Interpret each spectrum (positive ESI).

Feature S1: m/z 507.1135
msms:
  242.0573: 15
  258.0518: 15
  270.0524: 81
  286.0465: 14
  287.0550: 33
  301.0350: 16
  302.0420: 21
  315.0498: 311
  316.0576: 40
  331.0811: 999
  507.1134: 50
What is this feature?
Assigned ions: 331.0811 C17H15O7+, 315.0498 C16H11O7+. Likely formula C23H22O13 ([M+H]+, ion C23H23O13+). Class: Flavonoids. (p = 0.92). Energy setting: 27.5.
Chance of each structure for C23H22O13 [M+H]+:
- 7-GlcA tricin, COc1cc(-c2cc(=O)c3c(O)cc(OC4OC(C(=O)O)C(O)C(O)C4O)cc3o2)cc(OC)c1O (13%)
- not listed (87%)

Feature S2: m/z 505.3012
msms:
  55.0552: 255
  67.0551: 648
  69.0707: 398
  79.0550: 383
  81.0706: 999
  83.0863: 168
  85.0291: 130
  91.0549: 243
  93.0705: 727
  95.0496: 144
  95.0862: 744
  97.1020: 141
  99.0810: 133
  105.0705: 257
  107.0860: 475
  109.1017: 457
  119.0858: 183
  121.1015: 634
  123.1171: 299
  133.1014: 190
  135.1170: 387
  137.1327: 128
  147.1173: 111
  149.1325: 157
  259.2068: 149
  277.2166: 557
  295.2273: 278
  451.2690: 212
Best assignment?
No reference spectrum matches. Formula: undetermined. Mass differences fit 3 H2O to 451.2690. Low-mass fragments fit 121.1015 C9H13+, 109.1017 C8H13+, 107.0860 C8H11+, 95.0862 C7H11+, 93.0705 C7H9+. Energy setting: 27.5.

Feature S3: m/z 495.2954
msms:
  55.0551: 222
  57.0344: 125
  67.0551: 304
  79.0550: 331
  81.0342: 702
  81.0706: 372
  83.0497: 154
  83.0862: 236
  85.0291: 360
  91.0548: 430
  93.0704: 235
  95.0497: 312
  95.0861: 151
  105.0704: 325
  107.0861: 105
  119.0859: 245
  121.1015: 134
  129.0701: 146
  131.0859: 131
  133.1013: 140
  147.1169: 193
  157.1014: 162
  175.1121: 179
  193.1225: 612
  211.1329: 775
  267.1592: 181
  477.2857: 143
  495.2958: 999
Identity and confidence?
Main product ions: 211.1329 C12H19O3+, 193.1225 C12H17O2+, 81.0342 C5H5O+. Best ion formula, uncertain: C27H43O8+. (p = 0.83). Energy setting: 27.5.

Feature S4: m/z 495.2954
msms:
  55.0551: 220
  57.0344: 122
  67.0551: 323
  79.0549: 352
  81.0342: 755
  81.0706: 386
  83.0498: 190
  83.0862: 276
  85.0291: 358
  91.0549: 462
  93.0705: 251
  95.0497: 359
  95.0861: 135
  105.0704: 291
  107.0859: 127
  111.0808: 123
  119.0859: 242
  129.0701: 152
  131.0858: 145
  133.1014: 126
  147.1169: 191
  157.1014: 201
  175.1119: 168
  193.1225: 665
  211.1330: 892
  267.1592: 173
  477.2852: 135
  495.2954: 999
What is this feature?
Best ion formula, uncertain: C27H43O8+. (p = 0.83). Energy setting: 27.5.

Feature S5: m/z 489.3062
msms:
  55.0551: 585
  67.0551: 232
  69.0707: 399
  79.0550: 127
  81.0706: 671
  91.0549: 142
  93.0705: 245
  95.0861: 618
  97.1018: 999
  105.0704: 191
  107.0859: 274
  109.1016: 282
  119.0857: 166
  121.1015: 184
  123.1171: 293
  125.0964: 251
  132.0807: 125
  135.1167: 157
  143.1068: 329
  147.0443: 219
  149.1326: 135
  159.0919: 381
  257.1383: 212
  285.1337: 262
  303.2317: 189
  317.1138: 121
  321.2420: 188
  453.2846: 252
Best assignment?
Fragment formulas: 143.1068 C8H15O2+, 97.1018 C7H13+, 95.0861 C7H11+, 81.0706 C6H9+, 69.0707 C5H9+, 55.0551 C4H7+. Best ion formula, uncertain: C25H45O9+. (p = 0.63). Energy setting: 27.5.

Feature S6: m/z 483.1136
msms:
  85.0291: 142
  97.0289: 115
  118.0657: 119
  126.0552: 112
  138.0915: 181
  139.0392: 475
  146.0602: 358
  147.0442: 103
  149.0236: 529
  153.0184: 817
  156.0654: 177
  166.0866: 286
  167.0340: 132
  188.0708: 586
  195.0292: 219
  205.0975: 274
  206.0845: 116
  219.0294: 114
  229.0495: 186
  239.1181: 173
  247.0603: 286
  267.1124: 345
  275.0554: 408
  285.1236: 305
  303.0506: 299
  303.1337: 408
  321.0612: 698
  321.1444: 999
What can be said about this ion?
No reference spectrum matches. Formula: undetermined. Mass differences fit C6H10O5 to 321.0612, C6H12O6 to 303.0506. Low-mass fragments fit 166.0866 C9H12NO2+, 156.0654 C7H10NO3+, 139.0392 C7H7O3+, 138.0915 C8H12NO+, 118.0657 C8H8N+. Energy setting: 27.5.

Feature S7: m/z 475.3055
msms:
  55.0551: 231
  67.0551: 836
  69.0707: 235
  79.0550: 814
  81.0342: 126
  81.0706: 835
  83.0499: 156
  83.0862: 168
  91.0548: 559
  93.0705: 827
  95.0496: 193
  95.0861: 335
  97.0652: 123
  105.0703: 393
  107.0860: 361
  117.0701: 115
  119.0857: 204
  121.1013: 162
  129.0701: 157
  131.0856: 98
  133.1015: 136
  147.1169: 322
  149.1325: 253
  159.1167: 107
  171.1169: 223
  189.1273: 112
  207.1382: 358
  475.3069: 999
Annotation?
Main product ions: 81.0706 C6H9+, 67.0551 C5H7+. Best ion formula, uncertain: C28H43O6+. (p = 0.59). Energy setting: 27.5.

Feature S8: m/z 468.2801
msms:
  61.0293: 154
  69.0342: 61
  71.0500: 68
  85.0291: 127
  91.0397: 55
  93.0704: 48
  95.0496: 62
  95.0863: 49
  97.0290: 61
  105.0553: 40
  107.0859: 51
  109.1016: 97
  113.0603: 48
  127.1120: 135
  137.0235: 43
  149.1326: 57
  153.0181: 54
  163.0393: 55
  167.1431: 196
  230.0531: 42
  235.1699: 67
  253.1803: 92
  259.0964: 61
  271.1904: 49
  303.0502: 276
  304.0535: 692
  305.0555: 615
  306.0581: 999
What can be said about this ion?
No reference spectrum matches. Formula: undetermined. Low-mass fragments fit 167.1431 C11H19O+, 127.1120 C8H15O+, 109.1016 C8H13+, 97.0290 C5H5O2+, 95.0496 C6H7O+. Energy setting: 27.5.

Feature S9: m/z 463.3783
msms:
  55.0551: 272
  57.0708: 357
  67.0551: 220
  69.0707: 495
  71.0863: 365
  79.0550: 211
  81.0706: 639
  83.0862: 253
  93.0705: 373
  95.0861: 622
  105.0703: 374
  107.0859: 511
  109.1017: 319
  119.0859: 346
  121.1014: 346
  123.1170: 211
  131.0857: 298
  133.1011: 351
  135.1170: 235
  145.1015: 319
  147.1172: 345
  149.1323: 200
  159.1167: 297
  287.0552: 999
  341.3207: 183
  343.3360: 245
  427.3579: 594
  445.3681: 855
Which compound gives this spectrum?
Main product ions: 445.3681 C29H49O3+, 95.0861 C7H11+, 81.0706 C6H9+. Likely formula C29H50O4 ([M+H]+, ion C29H51O4+). (p = 0.84). Energy setting: 27.5.
Chance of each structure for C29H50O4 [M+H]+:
- CCC(CCC(C)C1CCC2C3COC(=O)C4CC(O)C(O)CC4(C)C3CCC12C)C(C)C (21%)
- CC(=O)C12OC(C)(CCCC(C)CCCC(C)CCCC(C)C)CCC1(O)C(=O)C(C)=C2C (7%)
- CC(=O)OC1CC2C3CCC(C(C)CCCC(C)C)C3(C)CCC2C2(C)CCC(O)CC12O (5%)
- 5alpha,6beta-dihydroxycholestan-3beta-yl acetate, CC(=O)OC1CCC2(C)C3CCC4(C)C(C(C)CCCC(C)C)CCC4C3CC(O)C2(O)C1 (4%)
- not listed (63%)

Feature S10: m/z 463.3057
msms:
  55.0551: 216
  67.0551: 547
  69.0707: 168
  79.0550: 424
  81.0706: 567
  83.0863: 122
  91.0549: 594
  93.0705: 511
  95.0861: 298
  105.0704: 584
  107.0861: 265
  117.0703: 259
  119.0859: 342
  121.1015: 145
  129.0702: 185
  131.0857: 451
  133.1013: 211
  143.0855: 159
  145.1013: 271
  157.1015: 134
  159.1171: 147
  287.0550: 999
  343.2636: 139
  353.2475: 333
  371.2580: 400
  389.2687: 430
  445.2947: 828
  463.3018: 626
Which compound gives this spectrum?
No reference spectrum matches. Formula: undetermined. Mass differences fit H2O to 445.2947. Low-mass fragments fit 131.0857 C10H11+, 119.0859 C9H11+, 105.0704 C8H9+, 93.0705 C7H9+, 91.0549 C7H7+. Energy setting: 27.5.

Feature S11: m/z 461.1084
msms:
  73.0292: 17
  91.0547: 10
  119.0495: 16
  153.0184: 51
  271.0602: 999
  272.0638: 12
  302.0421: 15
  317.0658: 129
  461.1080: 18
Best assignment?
Peaks explained: 317.0658 C16H13O7+, 271.0602 C15H11O5+. [M+H]+ of C22H20O11; a weak lead is Apigenin 7-O-methylglucuronide, COC(=O)C1OC(Oc2cc(O)c3c(=O)cc(-c4ccc(O)cc4)oc3c2)C(O)C(O)C1O or something close to it. Class: Flavonoids. (p = 0.52). Energy setting: 27.5.
Chance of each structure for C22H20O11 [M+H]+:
- Apigenin 7-O-methylglucuronide, COC(=O)C1OC(Oc2cc(O)c3c(=O)cc(-c4ccc(O)cc4)oc3c2)C(O)C(O)C1O (13%)
- not listed (87%)

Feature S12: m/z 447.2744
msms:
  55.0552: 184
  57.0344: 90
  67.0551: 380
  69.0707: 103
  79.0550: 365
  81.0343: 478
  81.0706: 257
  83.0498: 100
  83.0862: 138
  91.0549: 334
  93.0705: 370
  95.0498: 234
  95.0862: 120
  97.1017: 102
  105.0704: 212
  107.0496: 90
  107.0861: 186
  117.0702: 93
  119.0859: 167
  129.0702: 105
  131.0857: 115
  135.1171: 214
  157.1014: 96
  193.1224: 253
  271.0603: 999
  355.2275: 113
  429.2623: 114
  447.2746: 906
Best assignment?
Peaks explained: 93.0705 C7H9+, 91.0549 C7H7+, 81.0706 C6H9+, 81.0343 C5H5O+, 79.0550 C6H7+, 67.0551 C5H7+. Ion formula C26H39O6+; adduct and structure open. (p = 0.99). Energy setting: 27.5.

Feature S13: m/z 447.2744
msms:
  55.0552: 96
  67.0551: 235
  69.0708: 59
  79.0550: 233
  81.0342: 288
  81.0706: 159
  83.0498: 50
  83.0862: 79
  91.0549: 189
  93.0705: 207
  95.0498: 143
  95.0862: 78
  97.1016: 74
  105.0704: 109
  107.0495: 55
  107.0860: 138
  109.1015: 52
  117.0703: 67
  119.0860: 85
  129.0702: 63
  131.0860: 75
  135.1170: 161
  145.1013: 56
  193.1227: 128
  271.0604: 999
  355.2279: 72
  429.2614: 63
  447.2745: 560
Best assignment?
Ion formula C26H39O6+; adduct and structure open. (p = 0.99). Energy setting: 27.5.

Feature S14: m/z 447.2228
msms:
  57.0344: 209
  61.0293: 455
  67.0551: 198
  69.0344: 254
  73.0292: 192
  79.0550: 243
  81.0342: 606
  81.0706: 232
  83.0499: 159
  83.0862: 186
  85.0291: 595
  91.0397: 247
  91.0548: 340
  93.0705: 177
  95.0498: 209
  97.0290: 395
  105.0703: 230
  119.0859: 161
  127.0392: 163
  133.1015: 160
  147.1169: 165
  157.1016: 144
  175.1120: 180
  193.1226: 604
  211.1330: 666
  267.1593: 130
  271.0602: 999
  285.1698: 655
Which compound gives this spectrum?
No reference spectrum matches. Formula: undetermined. Mass differences fit C6H10O5 to 285.1698, C6H12O6 to 267.1593. Low-mass fragments fit 105.0703 C8H9+, 97.0290 C5H5O2+, 95.0498 C6H7O+, 93.0705 C7H9+, 91.0548 C7H7+. Energy setting: 27.5.

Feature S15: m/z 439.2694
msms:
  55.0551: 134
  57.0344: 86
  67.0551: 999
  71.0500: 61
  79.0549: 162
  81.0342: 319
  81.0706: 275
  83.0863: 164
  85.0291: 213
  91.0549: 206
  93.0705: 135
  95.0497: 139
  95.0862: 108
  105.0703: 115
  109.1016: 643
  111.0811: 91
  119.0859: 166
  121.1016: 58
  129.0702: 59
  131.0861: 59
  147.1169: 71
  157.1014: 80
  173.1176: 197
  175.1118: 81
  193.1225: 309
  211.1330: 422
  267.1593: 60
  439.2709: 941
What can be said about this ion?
Fragment formulas: 211.1330 C12H19O3+, 193.1225 C12H17O2+, 109.1016 C8H13+, 81.0706 C6H9+, 81.0342 C5H5O+, 67.0551 C5H7+. Likely formula C24H38O7 ([M+H]+, ion C24H39O7+). (p = 0.75). Energy setting: 27.5.

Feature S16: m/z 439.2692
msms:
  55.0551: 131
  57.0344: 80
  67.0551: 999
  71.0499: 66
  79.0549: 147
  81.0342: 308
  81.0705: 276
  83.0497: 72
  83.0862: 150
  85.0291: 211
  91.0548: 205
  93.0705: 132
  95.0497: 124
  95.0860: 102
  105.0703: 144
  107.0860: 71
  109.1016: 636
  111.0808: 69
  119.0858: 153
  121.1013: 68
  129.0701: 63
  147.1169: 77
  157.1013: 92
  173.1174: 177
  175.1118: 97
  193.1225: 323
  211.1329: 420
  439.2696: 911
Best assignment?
Likely formula C24H38O7 ([M+H]+, ion C24H39O7+). (p = 0.75). Energy setting: 27.5.

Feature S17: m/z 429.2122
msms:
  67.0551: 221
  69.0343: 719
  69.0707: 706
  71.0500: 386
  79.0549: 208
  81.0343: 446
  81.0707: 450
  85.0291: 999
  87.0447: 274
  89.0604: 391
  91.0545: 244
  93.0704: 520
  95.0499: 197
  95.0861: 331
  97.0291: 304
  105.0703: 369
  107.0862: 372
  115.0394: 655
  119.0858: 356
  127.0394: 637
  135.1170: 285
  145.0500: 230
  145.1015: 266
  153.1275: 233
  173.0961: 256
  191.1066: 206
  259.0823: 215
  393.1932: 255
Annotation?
Fragment formulas: 127.0394 C6H7O3+, 115.0394 C5H7O3+, 93.0704 C7H9+, 85.0291 C4H5O2+, 69.0707 C5H9+, 69.0343 C4H5O+. Likely formula C21H32O9 ([M+H]+, ion C21H33O9+). (p = 0.84). Energy setting: 27.5.

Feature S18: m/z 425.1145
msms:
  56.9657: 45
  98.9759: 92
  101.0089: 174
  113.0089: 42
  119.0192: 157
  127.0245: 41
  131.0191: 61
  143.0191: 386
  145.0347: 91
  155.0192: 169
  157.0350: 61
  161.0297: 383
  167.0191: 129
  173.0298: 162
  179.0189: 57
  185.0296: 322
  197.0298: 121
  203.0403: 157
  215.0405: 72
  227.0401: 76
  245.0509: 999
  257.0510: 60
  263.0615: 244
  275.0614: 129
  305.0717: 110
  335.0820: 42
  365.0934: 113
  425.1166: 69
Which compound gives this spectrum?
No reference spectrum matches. Formula: undetermined. Mass differences fit C2H4O2 to 365.0934, C6H10O5 to 263.0615, C6H12O6 to 245.0509, C12H20O10 to 101.0089. Energy setting: 27.5.

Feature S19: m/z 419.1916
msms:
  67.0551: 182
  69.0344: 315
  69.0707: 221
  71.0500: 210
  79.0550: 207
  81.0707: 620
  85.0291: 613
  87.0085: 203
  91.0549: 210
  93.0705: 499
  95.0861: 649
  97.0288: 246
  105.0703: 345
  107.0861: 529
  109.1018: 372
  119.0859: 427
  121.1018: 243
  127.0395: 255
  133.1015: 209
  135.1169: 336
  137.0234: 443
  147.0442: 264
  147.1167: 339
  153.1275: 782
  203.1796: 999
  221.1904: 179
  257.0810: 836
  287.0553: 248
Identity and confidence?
Main product ions: 203.1796 C15H23+, 153.1275 C10H17O+, 95.0861 C7H11+, 81.0707 C6H9+. Best ion formula, uncertain: C19H31O10+. (p = 0.63). Energy setting: 27.5.

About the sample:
Source given for the study: Biancaea decapetala
Mass spectrometer: Q Exactive
Data set: Reference metabolome of Biancaea decapetala, several tissues, redundant spectra removed
